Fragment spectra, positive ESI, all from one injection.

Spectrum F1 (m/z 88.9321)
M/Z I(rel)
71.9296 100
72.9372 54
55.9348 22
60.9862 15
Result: Likely inorganic or metal-containing ion. Confidence 0.80.

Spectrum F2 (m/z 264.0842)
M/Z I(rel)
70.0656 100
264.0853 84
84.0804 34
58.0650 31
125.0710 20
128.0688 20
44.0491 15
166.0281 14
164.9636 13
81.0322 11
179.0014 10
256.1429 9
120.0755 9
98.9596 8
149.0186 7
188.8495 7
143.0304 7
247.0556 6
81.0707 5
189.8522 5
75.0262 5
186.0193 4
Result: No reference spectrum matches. Ranked ion formulas (unconfirmed): C9H18N3O2S2+, score 0.46; C17H14NS+, score 0.11. Low-mass fragments fit 125.0710 C6H9N2O+, 84.0804 C5H10N+, 70.0656 C4H8N+, 58.0650 C3H8N+, 44.0491 C2H6N+.

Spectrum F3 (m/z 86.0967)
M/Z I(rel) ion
41.0393 100 C3H5+ (loss of C2H7N)
44.0499 82 C2H6N+ (loss of C3H6)
43.0538 80 C3H7+ (loss of C2H5N)
58.0657 73 C3H8N+ (loss of C2H4)
56.0496 63 C3H6N+ (loss of C2H6)
40.9703 56
71.0740 52
86.0961 37 precursor
44.9916 35
56.9346 30
44.0133 26
43.0410 25
41.9890 18
43.9521 16
57.0567 15
55.9314 14
56.9662 9
57.9410 7
69.0707 5 C5H9+ (loss of NH3)
68.0513 3
Result: Tentative composition C5H12N+. Confidence 0.68.

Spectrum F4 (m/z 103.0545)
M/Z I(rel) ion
77.0386 100 C6H5+ (loss of C2H2)
44.9921 30
72.9371 18
103.0533 14 precursor
51.0227 13 C4H3+ (loss of C4H4)
74.9388 11
55.9348 7
43.0202 7
60.0028 6
84.9601 5
43.9838 4
46.9872 4
62.9812 3
58.0661 3
Result: Tentative composition C8H7+. This spectrum alone may not be enough to confirm it. Confidence 0.67.

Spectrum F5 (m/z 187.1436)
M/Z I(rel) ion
82.0655 100 C5H8N+ (loss of C4H11NO2)
56.0506 76
44.0503 66 C2H6N+ (loss of C7H13NO2)
84.0449 63 C4H6NO+ (loss of C5H13NO)
142.1222 58 C8H16NO+ (loss of CH3NO)
45.0334 54 C2H5O+ (loss of C7H14N2O)
74.0610 53
86.0981 50
172.0798 49
70.0650 46 C4H8N+ (loss of C5H11NO2)
86.0606 46 C4H8NO+ (loss of C5H11NO)
85.0657 43
100.0760 43 C5H10NO+ (loss of C4H9NO)
69.0696 41 C5H9+ (loss of C4H10N2O2)
72.9356 36
98.0942 28
101.9488 28
44.0213 26
55.0554 25
122.0956 24 C8H12N+ (loss of CH7NO2)
118.0628 23
55.0173 23 C3H3O+ (loss of C6H16N2O)
Result: Tentative composition C9H19N2O2+. This spectrum alone may not be enough to confirm it. Confidence 0.73.

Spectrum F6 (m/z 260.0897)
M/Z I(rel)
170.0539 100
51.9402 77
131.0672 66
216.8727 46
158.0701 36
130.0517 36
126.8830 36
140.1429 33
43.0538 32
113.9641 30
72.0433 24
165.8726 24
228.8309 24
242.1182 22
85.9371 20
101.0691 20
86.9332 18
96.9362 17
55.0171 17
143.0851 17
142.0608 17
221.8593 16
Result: Tentative composition C12H15NNaO4+. Much of the strong signal is not assigned to this ion.

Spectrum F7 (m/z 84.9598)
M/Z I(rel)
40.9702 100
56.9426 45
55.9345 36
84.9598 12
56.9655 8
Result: Likely inorganic or metal-containing ion. Confidence 0.80.

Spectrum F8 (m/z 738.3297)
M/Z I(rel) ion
738.3278 100 precursor
511.2017 31 C22H31N4O10+
591.2761 25
444.2075 16
720.3172 12 C32H46N7O12+ (loss of H2O)
228.1345 12 C10H18N3O3+
86.0956 11 C5H12N+
721.3098 7
478.1909 6
263.1027 6
331.1289 6
563.2883 6
493.1865 6 C17H29N6O11+
216.0973 5 C8H14N3O4+
88.0397 5 C3H6NO2+
556.2292 4 C28H34N3O9+ (loss of C4H14N4O4)
329.1824 4 C14H25N4O5+
512.2000 4
120.0803 4 C8H10N+
607.2351 4
573.2634 4 C26H41N2O12+ (loss of C6H7N5O)
364.1477 4
Result: C32H48N7O13+; most likely C32H47N7O13 as [M+H]+. No structure assigned. Confidence 0.83.
Chance of each structure for C32H47N7O13 [M+H]+: CCC(C)C(N)C(=O)NC(CC(N)=O)C(=O)NC(C(=O)NC(CC(=O)O)C(=O)NC(Cc1ccccc1)C(=O)NC(CCC(=O)O)C(=O)O)C(C)O (in silico) (0.08); CC(C)CC(N)C(=O)NC(CC(N)=O)C(=O)NC(C(=O)NC(CC(=O)O)C(=O)NC(Cc1ccccc1)C(=O)NC(CCC(=O)O)C(=O)O)C(C)O (in silico) (0.04); something else (0.88)

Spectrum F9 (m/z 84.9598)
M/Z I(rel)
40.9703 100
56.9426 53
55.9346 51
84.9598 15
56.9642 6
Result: Likely inorganic or metal-containing ion. Confidence 0.80.

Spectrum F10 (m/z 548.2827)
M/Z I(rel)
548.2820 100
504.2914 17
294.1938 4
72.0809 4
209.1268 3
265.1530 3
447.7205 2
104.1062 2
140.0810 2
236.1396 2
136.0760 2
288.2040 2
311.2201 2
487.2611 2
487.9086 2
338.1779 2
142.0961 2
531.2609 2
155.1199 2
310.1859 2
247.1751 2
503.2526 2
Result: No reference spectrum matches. Formula: undetermined. Neutral losses: CO2 to 504.2914. Low-mass fragments fit 140.0810 C6H10N3O+, 136.0760 C8H10NO+, 104.1062 C5H14NO+, 72.0809 C4H10N+.

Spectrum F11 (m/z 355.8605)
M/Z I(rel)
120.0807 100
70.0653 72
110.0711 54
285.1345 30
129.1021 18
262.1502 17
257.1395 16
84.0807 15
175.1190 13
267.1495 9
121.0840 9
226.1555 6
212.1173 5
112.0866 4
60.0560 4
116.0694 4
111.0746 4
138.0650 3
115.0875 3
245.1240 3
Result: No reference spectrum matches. Formula: undetermined. Low-mass fragments fit 129.1021 C6H13N2O+, 120.0807 C8H10N+, 110.0711 C5H8N3+, 84.0807 C5H10N+, 70.0653 C4H8N+.

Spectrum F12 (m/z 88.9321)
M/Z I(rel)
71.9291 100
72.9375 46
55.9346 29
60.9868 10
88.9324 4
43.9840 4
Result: Likely inorganic or metal-containing ion. Confidence 0.80.

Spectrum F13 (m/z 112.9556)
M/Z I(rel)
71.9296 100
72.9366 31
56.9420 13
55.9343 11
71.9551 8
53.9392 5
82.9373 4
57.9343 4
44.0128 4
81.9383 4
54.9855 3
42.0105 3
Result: Likely inorganic or metal-containing ion. Confidence 0.80.

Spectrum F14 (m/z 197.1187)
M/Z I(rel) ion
133.1003 100 C10H13+ (loss of CH2O2 + H2O)
107.0864 90
179.1060 50 C11H15O2+ (loss of H2O)
91.0545 21 C7H7+ (loss of C4H10O3)
161.0951 20 C11H13O+ (loss of 2 H2O)
197.1159 20 precursor
56.0501 19
123.0451 16
109.1010 15 C8H13+ (loss of C3H4O3)
105.0685 14
119.0851 13 C9H11+ (loss of C2H6O3)
56.9649 12
43.0541 11 C3H7+ (loss of C8H10O3)
113.0715 11
43.0178 11 C2H3O+ (loss of C9H14O2)
79.0535 9 C6H7+ (loss of C5H10O3)
41.0387 9 C3H5+ (loss of C8H12O3)
93.0702 9 C7H9+ (loss of C4H8O3)
109.0651 9 C7H9O+ (loss of C4H8O2)
69.0696 9 C5H9+ (loss of C6H8O3)
178.9399 9
67.0543 8 C5H7+ (loss of C6H10O3)
Result: [M+H]+ of C11H16O3; best candidate, uncertain: Loliolide, CC1(C)CC(O)CC2(C)OC(=O)C=C12. Confidence 0.70.
Chance of each structure for C11H16O3 [M+H]+: Loliolide, CC1(C)CC(O)CC2(C)OC(=O)C=C12 (0.70); 9-ethyl-8-hydroxy-4-oxatricyclo[5.2.1.02,6]decan-3-one, CCC1C(O)C2CC1C1C(=O)OCC21 (0.05); 8-ethyl-9-hydroxy-4-oxatricyclo[5.2.1.02,6]decan-3-one, CCC1C(O)C2CC1C1COC(=O)C21 (0.04); 8-hydroxy-5,5-dimethyl-4-oxatricyclo[5.2.1.02,6]decan-3-one, CC1(C)OC(=O)C2C3CC(O)C(C3)C21 (0.04); something else (0.17)

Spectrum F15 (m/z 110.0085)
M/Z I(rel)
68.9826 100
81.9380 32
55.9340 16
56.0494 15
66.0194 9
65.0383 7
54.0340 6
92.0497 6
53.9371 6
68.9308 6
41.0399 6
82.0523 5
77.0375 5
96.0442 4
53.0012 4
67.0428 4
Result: Likely inorganic or metal-containing ion. Confidence 0.80.

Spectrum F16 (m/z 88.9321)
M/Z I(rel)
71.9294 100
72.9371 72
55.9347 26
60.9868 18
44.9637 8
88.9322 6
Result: Likely inorganic or metal-containing ion. Confidence 0.80.

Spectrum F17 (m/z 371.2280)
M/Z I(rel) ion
89.0600 100 C4H9O2+ (*CCOCCO)
45.0343 88 C2H5O+
133.0859 31 C6H13O3+ (*CCOCCOCCO)
177.1121 5 C8H17O4+ (*CCOCCOCCOCCO)
Result: Likely Octaethylene glycol, OCCOCCOCCOCCOCCOCCOCCOCCO (C16H34O9, [M+H]+). Class: Organooxygen compounds. Confidence 0.74.
Chance of each structure for C16H34O9 [M+H]+: Octaethylene glycol, OCCOCCOCCOCCOCCOCCOCCOCCO (0.74); something else (0.26)

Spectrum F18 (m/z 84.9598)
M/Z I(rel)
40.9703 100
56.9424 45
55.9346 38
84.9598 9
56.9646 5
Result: Likely inorganic or metal-containing ion. Confidence 0.80.

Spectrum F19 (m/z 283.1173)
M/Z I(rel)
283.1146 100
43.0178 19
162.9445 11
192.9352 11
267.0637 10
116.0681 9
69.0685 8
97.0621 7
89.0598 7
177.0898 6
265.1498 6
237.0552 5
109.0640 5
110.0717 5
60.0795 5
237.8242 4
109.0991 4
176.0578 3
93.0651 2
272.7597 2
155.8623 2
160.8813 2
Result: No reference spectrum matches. Formula: undetermined. Low-mass fragments fit 89.0598 C4H9O2+, 43.0178 C2H3O+.

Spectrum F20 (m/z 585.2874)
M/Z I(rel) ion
173.0913 100 C7H13N2O3+
116.0707 62 C5H10NO2+
452.2129 57 C20H30N5O7+ (loss of C5H11NO3)
260.1236 44 C10H18N3O5+
395.1920 36
326.1715 36 C15H24N3O5+
377.1805 29
408.1867 21
361.1717 18 C14H25N4O7+
74.0603 17 C3H8NO+
470.2251 13 C20H32N5O8+ (loss of C5H9NO2)
413.1999 12
242.1120 12 C8H14N6O3+•
453.2152 12
549.2692 11
514.2352 11
171.0777 10
70.0652 9 C4H8N+
367.1990 9
434.2016 9
110.0710 8 C5H8N3+
325.1482 8 C13H25O9+
Result: Tentative composition C25H41N6O10+. Confidence 0.58.

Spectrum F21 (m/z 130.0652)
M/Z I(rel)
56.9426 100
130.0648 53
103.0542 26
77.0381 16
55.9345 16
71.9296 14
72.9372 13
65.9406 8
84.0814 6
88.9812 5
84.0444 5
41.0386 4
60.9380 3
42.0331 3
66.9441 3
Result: Tentative composition C9H8N+. This spectrum alone may not be enough to confirm it. Much of the strong signal is not assigned to this ion.

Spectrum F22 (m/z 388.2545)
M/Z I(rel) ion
89.0598 100 C4H9O2+ (*CCOCCO)
45.0341 67 C2H5O+
133.0856 56 C6H13O3+ (*CCOCCOCCO)
177.1121 15 C8H17O4+ (*CCOCCOCCOCCO)
371.2268 5 C16H35O9+ (loss of NH3)
87.0441 3
Result: Likely Octaethylene glycol, OCCOCCOCCOCCOCCOCCOCCOCCO (C16H34O9, [M+NH4]+). Confidence 0.87.
Chance of each structure for C16H34O9 [M+NH4]+: Octaethylene glycol, OCCOCCOCCOCCOCCOCCOCCOCCO (0.87); something else (0.13)

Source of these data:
Species: Homo sapiens
Instrument: 6545 Q-TOF LC/MS
Dose: 10 uL injection
Title: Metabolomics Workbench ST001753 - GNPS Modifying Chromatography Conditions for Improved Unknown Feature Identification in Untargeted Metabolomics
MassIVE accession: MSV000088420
